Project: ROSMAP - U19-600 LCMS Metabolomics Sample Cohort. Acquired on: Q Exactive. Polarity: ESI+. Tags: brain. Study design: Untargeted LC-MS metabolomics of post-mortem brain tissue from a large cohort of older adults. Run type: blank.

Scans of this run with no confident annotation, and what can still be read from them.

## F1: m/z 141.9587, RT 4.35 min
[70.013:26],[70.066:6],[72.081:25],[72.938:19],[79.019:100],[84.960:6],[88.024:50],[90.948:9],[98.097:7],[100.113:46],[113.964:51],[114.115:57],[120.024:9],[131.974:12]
Reads as iron adduct ion (FeC3H4NO2+). A better scan would help confirm this.

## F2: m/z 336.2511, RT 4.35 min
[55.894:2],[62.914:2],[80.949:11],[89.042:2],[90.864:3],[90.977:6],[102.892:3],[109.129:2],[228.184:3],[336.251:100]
Composition C18H35NNaO3+; not identified further. A better scan would help confirm this.

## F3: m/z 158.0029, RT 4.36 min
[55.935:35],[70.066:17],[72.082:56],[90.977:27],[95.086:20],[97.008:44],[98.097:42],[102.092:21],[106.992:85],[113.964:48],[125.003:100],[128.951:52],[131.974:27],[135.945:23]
No formula scored well. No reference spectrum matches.

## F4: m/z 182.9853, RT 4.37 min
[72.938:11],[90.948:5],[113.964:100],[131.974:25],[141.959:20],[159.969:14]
Reads as inorganic or metal-containing ion.

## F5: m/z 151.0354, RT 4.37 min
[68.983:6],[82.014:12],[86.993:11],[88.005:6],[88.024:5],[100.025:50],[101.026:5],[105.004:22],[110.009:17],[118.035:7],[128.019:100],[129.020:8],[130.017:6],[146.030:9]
Reads as magnesium adduct ion (MgC5H7N2O2+).

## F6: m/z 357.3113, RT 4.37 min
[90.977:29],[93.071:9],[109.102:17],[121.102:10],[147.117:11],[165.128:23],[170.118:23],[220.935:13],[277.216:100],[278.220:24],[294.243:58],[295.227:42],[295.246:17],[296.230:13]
Best ion formula, uncertain: C20H41N2O3+. This ion alone may not settle the call. Much of the strong signal is not assigned to this ion.

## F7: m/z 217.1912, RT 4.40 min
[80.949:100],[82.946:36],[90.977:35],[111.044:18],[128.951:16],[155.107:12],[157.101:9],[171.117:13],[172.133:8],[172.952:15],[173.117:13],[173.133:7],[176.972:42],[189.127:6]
Best ion formula, uncertain: C11H25N2O2+. This ion alone may not settle the call. Much of the strong signal is not assigned to this ion.

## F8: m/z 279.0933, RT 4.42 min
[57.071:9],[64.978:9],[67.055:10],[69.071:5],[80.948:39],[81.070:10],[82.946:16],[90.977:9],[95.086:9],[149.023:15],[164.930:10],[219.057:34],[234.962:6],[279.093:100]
Composition C18H16OP+; not identified further. Much of the strong signal is not assigned to this ion.

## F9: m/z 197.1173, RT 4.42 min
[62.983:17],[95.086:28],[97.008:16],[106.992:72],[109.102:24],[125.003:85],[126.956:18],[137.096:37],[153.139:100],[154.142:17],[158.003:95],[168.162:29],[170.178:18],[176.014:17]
Precursor loses C2H4O2 to 137.096. Best ion formula, uncertain: C11H17O3+. This ion alone may not settle the call. Much of the strong signal is not assigned to this ion.

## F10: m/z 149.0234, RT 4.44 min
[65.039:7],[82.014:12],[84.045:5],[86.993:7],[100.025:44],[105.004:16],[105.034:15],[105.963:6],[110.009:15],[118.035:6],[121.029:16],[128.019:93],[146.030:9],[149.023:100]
Precursor loses CO to 121.029, CO2 to 105.034. Peaks explained: 121.029 C7H5O2+, 105.034 C7H5O+. Composition C8H5O3+; not identified further. Much of the strong signal is not assigned to this ion.

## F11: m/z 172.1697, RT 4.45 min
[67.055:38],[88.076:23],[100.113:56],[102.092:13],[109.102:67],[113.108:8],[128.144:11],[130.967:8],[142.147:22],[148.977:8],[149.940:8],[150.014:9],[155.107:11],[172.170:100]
Fragments: 109.102 C8H13+, 100.113 C6H14N+, 88.076 C4H10NO+, 67.055 C5H7+. Likely formula C10H21NO ([M+H]+, ion C10H22NO+).

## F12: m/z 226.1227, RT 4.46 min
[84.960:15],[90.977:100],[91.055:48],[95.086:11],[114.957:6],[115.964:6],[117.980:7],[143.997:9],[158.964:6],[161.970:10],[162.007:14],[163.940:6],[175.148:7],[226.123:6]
Fragments: 95.086 C7H11+, 91.055 C7H7+. Best ion formula, uncertain: C15H16NO+. Much of the strong signal is not assigned to this ion.

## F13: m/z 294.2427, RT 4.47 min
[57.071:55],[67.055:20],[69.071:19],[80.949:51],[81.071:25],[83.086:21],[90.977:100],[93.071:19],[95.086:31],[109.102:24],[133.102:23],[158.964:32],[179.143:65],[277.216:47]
Precursor loses NH3 to 277.216. Composition C18H32NO2+; not identified further. A better scan would help confirm this.

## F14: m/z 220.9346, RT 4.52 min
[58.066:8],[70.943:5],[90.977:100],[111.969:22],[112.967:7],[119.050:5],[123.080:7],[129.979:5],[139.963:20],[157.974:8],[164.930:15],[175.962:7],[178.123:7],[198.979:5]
Reads as inorganic or metal-containing ion.

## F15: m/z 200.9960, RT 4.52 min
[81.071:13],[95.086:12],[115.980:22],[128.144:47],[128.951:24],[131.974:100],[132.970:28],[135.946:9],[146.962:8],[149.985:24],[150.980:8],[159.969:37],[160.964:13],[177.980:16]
Reads as inorganic or metal-containing ion.

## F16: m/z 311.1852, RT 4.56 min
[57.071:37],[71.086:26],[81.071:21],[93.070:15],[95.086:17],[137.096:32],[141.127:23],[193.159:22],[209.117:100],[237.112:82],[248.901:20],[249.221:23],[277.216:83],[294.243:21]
Assigned ions: 237.112 C13H17O4+, 209.117 C12H17O3+, 137.096 C9H13O+, 57.071 C4H9+. Likely formula C17H26O5 ([M+H]+, ion C17H27O5+).

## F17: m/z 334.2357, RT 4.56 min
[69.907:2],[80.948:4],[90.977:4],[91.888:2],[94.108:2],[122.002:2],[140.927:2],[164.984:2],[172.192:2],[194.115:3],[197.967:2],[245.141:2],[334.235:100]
Best ion formula, uncertain: C18H33NNaO3+. A better scan would help confirm this.

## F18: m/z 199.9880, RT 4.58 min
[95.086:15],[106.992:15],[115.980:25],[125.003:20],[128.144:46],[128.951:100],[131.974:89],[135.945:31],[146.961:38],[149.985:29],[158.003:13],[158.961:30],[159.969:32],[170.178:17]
Reads as inorganic or metal-containing ion.

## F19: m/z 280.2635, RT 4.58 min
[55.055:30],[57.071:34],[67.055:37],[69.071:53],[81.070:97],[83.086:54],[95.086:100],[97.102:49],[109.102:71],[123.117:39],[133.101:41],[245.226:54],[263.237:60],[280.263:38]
Precursor loses NH3 to 263.237, H2O + NH3 to 245.226. Fragment formulas: 263.237 C18H31O+, 245.226 C18H29+, 109.102 C8H13+, 95.086 C7H11+, 83.086 C6H11+, 81.070 C6H9+. A weak lead: FA 18:2 amide, C18H33NO, [M+H]+.

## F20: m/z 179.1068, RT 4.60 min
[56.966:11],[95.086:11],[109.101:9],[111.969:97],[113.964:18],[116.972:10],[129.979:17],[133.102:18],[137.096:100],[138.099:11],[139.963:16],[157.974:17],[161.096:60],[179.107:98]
Precursor loses H2O to 161.096, C2H2O to 137.096, CH2O2 to 133.102. Assigned ions: 161.096 C11H13O+, 137.096 C9H13O+, 133.102 C10H13+, 95.086 C7H11+. Likely formula C11H14O2 ([M+H]+, ion C11H15O2+).

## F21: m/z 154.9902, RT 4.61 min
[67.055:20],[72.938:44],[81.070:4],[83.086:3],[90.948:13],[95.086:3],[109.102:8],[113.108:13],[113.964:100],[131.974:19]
Reads as iron adduct ion (FeC4H7N2O+).

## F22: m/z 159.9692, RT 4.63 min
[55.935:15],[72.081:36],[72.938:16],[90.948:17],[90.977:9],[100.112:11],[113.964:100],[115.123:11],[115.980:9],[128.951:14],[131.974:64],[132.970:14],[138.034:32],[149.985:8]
Reads as inorganic or metal-containing ion.

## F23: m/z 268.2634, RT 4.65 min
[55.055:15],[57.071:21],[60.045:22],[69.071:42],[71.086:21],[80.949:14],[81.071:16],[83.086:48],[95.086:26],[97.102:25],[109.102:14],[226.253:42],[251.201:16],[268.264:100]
Precursor loses C2H2O to 226.253. Assigned ions: 226.253 C15H32N+, 95.086 C7H11+, 83.086 C6H11+, 69.071 C5H9+. Likely formula C17H33NO ([M+H]+, ion C17H34NO+).

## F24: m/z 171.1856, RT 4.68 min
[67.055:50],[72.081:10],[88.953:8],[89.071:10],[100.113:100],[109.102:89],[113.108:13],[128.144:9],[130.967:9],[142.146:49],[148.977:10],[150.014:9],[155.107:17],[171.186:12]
Peaks explained: 113.108 C6H13N2+, 100.113 C6H14N+, 67.055 C5H7+. Likely formula C10H22N2 ([M+H]+, ion C10H23N2+).

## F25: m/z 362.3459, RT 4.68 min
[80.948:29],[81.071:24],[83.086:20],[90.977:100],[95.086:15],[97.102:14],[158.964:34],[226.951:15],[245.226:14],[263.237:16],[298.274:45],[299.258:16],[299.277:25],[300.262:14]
No formula scored well. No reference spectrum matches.

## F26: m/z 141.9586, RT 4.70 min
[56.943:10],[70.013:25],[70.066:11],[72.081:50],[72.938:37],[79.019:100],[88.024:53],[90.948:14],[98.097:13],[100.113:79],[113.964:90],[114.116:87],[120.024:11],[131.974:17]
Reads as iron adduct ion (FeC3H4NO2+). A better scan would help confirm this.

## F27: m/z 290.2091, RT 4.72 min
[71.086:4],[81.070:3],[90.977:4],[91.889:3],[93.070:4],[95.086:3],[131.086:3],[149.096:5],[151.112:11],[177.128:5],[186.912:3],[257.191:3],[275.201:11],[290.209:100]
Best ion formula, uncertain: C16H29NNaO2+. A better scan would help confirm this.

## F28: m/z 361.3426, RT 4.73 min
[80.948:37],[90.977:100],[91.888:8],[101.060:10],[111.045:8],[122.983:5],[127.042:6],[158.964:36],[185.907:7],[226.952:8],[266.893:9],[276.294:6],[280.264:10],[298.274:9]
No formula scored well. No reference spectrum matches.

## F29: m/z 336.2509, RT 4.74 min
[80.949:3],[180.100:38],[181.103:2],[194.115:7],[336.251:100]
Best ion formula, uncertain: C18H35NNaO3+. A better scan would help confirm this.
Possible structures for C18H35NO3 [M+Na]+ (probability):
  N-palmitoylglycine, CCCCCCCCCCCCCCCC(=O)NCC(=O)O, p=0.33
  9-(nonanoylamino)nonanoic Acid, CCCCCCCCC(=O)NCCCCCCCCC(=O)O, p=0.04
  none of these, p=0.63
